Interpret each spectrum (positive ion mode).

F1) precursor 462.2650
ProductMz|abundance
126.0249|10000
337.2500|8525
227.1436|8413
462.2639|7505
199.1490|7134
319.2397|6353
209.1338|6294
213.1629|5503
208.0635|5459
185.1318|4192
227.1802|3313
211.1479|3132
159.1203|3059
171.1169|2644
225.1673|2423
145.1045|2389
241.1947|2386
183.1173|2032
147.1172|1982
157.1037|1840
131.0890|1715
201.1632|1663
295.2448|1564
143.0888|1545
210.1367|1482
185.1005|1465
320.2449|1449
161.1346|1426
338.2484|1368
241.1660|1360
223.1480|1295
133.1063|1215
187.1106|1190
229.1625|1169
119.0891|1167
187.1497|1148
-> Ion formula probably C26H40NO4S+. Estimated probability 0.64. Elutes at 224 s.
Annotated peaks: 119.0891 C6H15S+ | 131.0890 C7H15S+ | 133.1063 C7H17S+ | 143.0888 C8H15S+ | 145.1045 C8H17S+ | 147.1172 C11H15+ | 157.1037 C9H17S+ | 159.1203 C9H19S+ | 171.1169 C13H15+ | 183.1173 C14H15+ | 185.1005 C10H17OS+ | 185.1318 C14H17+ | 187.1106 C13H15O+ | 187.1497 C14H19+ | 199.1490 C15H19+ | 201.1632 C15H21+ | 209.1338 C16H17+ | 211.1479 C16H19+ | 213.1629 C16H21+ | 223.1480 C17H19+ | 227.1436 C16H19O+ | 227.1802 C17H23+ | 229.1625 C13H25OS+ | 241.1947 C18H25+ | 319.2397 C24H31+ | 337.2500 C24H33O+ | 338.2484 C23H32NO+ | 462.2639 C26H40NO4S+ (precursor)

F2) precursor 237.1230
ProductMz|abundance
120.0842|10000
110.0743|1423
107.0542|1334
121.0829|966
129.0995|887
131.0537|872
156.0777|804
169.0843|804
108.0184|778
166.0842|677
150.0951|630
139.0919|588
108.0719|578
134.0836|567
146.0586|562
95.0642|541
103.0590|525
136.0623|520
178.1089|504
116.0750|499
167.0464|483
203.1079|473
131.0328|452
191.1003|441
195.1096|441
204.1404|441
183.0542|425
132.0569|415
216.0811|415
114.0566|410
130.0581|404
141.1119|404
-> Ion C12H17N2O3+, likely [M+H]+ of C12H16N2O3; structure open. Much of the strong signal is not assigned to this ion. Elutes at 216 s.

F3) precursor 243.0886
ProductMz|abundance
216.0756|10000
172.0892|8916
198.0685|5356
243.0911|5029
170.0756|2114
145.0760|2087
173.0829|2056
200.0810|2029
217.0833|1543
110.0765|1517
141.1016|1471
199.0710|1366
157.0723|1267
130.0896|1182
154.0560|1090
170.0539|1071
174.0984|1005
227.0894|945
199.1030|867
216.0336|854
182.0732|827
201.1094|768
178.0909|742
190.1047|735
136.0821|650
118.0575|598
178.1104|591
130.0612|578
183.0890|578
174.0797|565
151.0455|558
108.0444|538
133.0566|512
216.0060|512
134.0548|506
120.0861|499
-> Tentatively lumichrome, Cc1cc2nc3[nH]c(=O)[nH]c(=O)c3nc2cc1C (C12H10N4O2, [M+H]+). Likely class: Pteridines and derivatives. Estimated probability 0.58. Elutes at 204 s.
Annotated peaks: 108.0444 C6H6NO+ | 145.0760 C9H9N2+ | 172.0892 C10H10N3+ | 173.0829 C9H9N4+ | 182.0732 C11H8N3+ | 198.0685 C11H8N3O+ | 200.0810 C11H10N3O+ | 216.0756 C11H10N3O2+ | 243.0911 C12H11N4O2+ (precursor)
Ranked candidates for C12H10N4O2 [M+H]+: lumichrome, Cc1cc2nc3[nH]c(=O)[nH]c(=O)c3nc2cc1C (58%) | other (42%)

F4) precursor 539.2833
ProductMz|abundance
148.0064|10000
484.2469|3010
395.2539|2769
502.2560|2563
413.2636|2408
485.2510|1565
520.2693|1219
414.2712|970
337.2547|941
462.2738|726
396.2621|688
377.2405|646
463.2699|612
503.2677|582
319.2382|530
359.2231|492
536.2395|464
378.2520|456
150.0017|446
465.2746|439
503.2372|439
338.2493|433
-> Ion formula probably C26H45NNaO7S+. The selected precursor is its M+1 isotope peak. Estimated probability 0.89. Elutes at 249 s.

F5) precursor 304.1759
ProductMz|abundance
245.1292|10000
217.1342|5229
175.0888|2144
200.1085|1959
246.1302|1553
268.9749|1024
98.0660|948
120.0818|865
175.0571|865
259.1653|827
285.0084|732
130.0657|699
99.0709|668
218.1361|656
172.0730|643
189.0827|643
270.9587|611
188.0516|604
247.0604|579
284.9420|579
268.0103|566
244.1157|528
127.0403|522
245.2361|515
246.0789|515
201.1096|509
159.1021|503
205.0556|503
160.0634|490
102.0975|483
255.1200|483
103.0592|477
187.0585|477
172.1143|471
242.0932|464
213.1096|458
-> Ion formula probably C15H22N5O2+. Estimated probability 0.59. Elutes at 201 s.
Annotated peaks: 120.0818 C8H10N+ | 130.0657 C9H8N+ | 160.0634 C7H6N5+ | 172.1143 C12H14N+ | 175.0888 C10H11N2O+ | 200.1085 C13H14NO+ | 217.1342 C13H17N2O+ | 245.1292 C14H17N2O2+
Ranked candidates for C15H21N5O2 [M+H]+: N=C(N)NCCCC1NC(=O)C(Cc2ccccc2)NC1=O (44%) | other (56%)

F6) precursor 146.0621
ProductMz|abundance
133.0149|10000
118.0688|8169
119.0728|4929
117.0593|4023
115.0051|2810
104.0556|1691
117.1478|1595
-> Ion formula C6H12NOS+; adduct and structure open. This scan alone may not settle the call. Much of the strong signal is not assigned to this ion. Elutes at 190 s.

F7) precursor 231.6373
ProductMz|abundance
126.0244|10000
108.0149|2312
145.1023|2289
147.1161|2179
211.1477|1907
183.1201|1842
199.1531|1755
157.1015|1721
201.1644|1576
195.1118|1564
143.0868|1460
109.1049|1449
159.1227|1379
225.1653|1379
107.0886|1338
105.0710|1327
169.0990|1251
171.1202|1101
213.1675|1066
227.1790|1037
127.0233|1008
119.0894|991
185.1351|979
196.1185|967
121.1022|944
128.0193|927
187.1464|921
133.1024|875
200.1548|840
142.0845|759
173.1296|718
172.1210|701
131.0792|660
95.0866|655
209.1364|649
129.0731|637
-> Not annotated. Elutes at 229 s.

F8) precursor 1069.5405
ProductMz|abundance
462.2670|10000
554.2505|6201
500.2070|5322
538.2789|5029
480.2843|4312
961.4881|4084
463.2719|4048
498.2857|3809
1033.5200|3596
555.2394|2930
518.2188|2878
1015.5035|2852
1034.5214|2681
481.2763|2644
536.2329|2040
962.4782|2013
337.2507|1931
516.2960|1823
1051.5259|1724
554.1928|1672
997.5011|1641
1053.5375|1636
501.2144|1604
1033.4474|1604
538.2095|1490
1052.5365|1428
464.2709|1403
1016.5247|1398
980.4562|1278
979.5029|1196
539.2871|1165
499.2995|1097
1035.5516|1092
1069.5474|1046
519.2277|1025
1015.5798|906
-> Ion formula probably C52H90KN2O14S2+. This ion alone may not settle the call. Estimated probability 0.84. Elutes at 254 s.
Annotated peaks: 1015.5035 C48H84KN2O14S2+ | 1016.5247 C49H87KNO14S2+ | 1033.5200 C52H86KN2O12S2+ | 1034.5214 C52H85KNO13S2+ | 1052.5365 C52H87KNO14S2+ | 1069.5474 C52H90KN2O14S2+ (precursor)

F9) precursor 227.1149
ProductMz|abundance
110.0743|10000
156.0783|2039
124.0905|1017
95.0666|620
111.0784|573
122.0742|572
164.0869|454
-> Ion formula probably C9H15N4O3+. This scan alone may not settle the call. Estimated probability 0.88. Elutes at 214 s.
Annotated peaks: 156.0783 C6H10N3O2+

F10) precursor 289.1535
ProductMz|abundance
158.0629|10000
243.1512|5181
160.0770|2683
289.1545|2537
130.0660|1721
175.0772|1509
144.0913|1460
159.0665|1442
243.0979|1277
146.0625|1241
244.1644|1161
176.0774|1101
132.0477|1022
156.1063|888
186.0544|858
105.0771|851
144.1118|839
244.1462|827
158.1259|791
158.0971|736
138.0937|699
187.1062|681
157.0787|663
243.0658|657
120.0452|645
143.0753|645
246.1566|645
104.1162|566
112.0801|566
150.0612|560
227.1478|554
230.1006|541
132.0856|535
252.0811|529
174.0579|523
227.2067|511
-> Ion formula probably C16H21N2O3+. Elutes at 190 s.

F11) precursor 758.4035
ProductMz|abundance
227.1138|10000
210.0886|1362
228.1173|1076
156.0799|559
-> Ion formula probably C37H56N7O10+. This scan alone may not settle the call. Estimated probability 0.79. Elutes at 212 s.
Annotated peaks: 156.0799 C11H10N+ | 210.0886 C9H12N3O3+

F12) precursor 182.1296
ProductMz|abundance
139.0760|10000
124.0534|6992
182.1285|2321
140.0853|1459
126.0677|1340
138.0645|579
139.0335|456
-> Ion C9H16N3O+, likely [M+H]+ of C9H15N3O; structure open. This scan alone may not settle the call. Estimated probability 0.91. Elutes at 230 s.
Annotated peaks: 126.0677 C5H8N3O+ | 182.1285 C9H16N3O+ (precursor)

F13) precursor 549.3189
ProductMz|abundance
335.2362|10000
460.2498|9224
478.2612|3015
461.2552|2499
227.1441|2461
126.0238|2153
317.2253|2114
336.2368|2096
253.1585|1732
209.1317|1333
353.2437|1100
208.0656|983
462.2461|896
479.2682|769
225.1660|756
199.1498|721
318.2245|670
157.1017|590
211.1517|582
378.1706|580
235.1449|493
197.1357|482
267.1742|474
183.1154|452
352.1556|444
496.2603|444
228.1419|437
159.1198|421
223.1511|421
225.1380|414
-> Ion formula probably C26H49N2O8S+. This ion alone may not settle the call. Estimated probability 0.85. Elutes at 211 s.
Annotated peaks: 126.0238 C2H8NO3S+ | 157.1017 C12H13+ | 159.1198 C9H19S+ | 197.1357 C12H21S+ | 199.1498 C15H19+ | 208.0656 C7H14NO4S+ | 211.1517 C13H23S+ | 225.1380 C15H17N2+ | 227.1441 C16H19O+ | 235.1449 C13H19N2O2+ | 317.2253 C16H33N2O2S+ | 353.2437 C19H33N2O4+ | 460.2498 C26H38NO4S+ | 478.2612 C26H40NO5S+ | 479.2682 C23H43O8S+

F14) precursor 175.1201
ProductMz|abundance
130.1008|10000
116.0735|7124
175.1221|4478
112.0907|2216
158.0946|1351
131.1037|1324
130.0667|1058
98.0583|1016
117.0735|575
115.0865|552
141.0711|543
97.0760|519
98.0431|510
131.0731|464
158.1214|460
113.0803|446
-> Neutral losses: NH3 to 158.0946, CH3NO to 130.1008. Low-mass fragments fit 115.0865 C5H11N2O+. Elutes at 201 s.

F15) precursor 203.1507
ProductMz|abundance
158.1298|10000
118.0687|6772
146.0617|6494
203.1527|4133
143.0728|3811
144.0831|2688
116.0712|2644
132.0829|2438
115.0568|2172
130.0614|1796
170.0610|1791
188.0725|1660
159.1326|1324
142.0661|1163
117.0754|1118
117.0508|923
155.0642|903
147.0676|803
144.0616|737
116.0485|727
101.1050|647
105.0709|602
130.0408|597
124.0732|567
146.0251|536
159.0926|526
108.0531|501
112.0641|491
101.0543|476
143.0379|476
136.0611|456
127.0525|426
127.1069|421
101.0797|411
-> Neutral losses: CH3NO to 158.1298. Low-mass fragments fit 116.0712 C5H10NO2+. Elutes at 204 s.

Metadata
Source given for the study: animalia
Acquired on: maXis
Preparation in this study: Bile extracts, positive mode LC-MS/MS on a Bruker maXis instrument.
Method: positive mode LC-MS/MS, maXis
Material: bile
Data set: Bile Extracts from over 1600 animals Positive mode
